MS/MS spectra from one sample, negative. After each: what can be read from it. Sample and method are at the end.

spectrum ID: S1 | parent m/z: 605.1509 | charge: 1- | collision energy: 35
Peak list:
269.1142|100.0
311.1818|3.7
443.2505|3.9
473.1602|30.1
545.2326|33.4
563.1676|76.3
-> Composition C28H29O15-; not identified further. A better scan would help confirm this. Some main peaks are unassigned, so the spectrum may be mixed. It comes off at 79.9 min.

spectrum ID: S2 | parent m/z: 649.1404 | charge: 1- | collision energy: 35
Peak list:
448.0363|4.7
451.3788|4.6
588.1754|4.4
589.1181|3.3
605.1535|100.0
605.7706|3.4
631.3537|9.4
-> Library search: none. Formula candidates: C21H35N2O17P2- (score 0.14, explains 41%). It comes off at 79.9 min.

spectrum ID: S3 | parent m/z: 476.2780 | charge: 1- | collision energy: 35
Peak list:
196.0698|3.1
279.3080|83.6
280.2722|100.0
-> Tentative composition C23H43NO7P-. A better scan would help confirm this. It comes off at 80.0 min.

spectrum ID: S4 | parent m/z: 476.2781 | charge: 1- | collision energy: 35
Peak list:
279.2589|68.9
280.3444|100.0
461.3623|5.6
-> Tentative composition C23H43NO7P-. Some main peaks are unassigned, so the spectrum may be mixed. It comes off at 80.0 min.

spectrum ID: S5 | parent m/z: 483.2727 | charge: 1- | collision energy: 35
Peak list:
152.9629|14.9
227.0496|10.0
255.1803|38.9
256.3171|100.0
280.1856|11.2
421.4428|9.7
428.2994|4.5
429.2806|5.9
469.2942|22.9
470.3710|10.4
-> Tentative composition C22H44O9P-. A better scan would help confirm this. Some main peaks are unassigned, so the spectrum may be mixed. It comes off at 80.1 min.

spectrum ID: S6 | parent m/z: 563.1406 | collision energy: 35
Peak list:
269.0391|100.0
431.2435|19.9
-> Tentatively Apiin, O=c1cc(-c2ccc(O)cc2)oc2cc(OC3OC(CO)C(O)C(O)C3OC3OCC(O)(CO)C3O)cc(O)c12 or a related isomer (C26H28O14, [M-H]-). It comes off at 80.1 min.
Ranked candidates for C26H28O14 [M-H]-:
- Apiin, O=c1cc(-c2ccc(O)cc2)oc2cc(OC3OC(CO)C(O)C(O)C3OC3OCC(O)(CO)C3O)cc(O)c12 13%
- lucidin 3-O-beta-primveroside, O=C1c2ccccc2C(=O)c2c1cc(OC1OC(COC3OCC(O)C(O)C3O)C(O)C(O)C1O)c(CO)c2O 3%
- other 84%

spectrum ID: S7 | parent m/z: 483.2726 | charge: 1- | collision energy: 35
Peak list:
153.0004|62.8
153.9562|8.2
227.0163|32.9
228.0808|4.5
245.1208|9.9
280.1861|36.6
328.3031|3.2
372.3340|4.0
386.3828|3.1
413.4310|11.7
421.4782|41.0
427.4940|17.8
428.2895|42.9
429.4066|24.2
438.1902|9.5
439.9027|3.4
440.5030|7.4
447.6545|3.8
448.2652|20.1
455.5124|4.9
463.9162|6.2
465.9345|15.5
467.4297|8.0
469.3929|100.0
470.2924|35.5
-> Tentative composition C22H44O9P-. Some main peaks are unassigned, so the spectrum may be mixed. It comes off at 80.1 min.

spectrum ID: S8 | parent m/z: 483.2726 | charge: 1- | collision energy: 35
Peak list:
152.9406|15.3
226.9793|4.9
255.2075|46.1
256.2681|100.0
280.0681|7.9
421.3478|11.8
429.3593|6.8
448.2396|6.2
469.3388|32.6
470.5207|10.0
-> Tentative composition C22H44O9P-. A better scan would help confirm this. Some main peaks are unassigned, so the spectrum may be mixed. It comes off at 80.2 min.

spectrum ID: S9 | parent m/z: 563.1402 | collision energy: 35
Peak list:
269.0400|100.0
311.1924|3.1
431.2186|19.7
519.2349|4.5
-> Ion C26H27O14-, likely [M-H]- of C26H28O14; structure open. It comes off at 80.2 min.
Ranked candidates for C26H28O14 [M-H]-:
- Apiin, O=c1cc(-c2ccc(O)cc2)oc2cc(OC3OC(CO)C(O)C(O)C3OC3OCC(O)(CO)C3O)cc(O)c12 30%
- O=c1cc(-c2ccc(O)cc2)oc2cc(OC3OC(CO)C(OC4OCC(O)(CO)C4O)C(O)C3O)cc(O)c12 6%
- O=c1cc(-c2ccc(OC3OC(CO)C(OC4OC(CO)C(O)C4O)C(O)C3O)cc2)oc2cc(O)cc(O)c12 5%
- lucidin 3-O-beta-primveroside, O=C1c2ccccc2C(=O)c2c1cc(OC1OC(COC3OCC(O)C(O)C3O)C(O)C(O)C1O)c(CO)c2O 5%
- O=c1cc(-c2ccc(O)cc2)oc2cc(OC3OC(CO)C(O)C(O)C3OC3OCC(O)C(O)C3O)cc(O)c12 4%
- other 50%

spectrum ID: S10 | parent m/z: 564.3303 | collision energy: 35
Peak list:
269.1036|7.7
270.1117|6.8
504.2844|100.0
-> A weak lead: LPC 18:2, C26H50NO7P, [M+HCOO]-. It comes off at 80.2 min.
Assigned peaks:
- 269.1036 C13H17O6-
- 270.1117 C9H21NO6P-
- 504.2844 C25H45O8P-•

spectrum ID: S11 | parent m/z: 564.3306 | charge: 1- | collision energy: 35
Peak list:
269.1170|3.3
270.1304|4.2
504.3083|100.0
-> Tentative composition C27H51NO9P-. It comes off at 80.3 min.
Assigned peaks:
- 504.3083 C25H47NO7P-

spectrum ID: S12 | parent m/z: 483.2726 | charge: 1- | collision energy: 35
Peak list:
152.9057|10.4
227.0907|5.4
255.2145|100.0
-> Tentative composition C22H44O9P-. A better scan would help confirm this. Some main peaks are unassigned, so the spectrum may be mixed. It comes off at 80.3 min.

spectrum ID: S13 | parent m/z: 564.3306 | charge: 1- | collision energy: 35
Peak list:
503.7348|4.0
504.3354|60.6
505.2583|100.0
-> Tentative composition C27H51NO9P-. A better scan would help confirm this. It comes off at 80.3 min.
Assigned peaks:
- 505.2583 C24H42O9P-

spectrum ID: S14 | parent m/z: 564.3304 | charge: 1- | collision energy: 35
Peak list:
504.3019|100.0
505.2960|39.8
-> Tentative composition C27H51NO9P-. Some main peaks are unassigned, so the spectrum may be mixed. It comes off at 80.3 min.

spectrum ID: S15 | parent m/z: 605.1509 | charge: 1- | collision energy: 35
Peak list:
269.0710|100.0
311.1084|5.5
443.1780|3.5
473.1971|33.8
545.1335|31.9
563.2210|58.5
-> Tentative composition C28H29O15-. A better scan would help confirm this. Some main peaks are unassigned, so the spectrum may be mixed. It comes off at 80.3 min.

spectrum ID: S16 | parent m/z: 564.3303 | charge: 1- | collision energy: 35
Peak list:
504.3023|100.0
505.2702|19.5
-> Tentative composition C27H51NO9P-. A better scan would help confirm this. Some main peaks are unassigned, so the spectrum may be mixed. It comes off at 80.4 min.

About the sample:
Listed for the study as a whole: Petroselinum crispum, blank sample
Instrument: LTQ-FT (Thermo Fisher Scientific)
Sample metadata: cultivar: Paramount; organism: Petroselinum crispum; tissue: shoot; treatment: greenhouse grown
Title: LC-MS analysis of parsley
Accession: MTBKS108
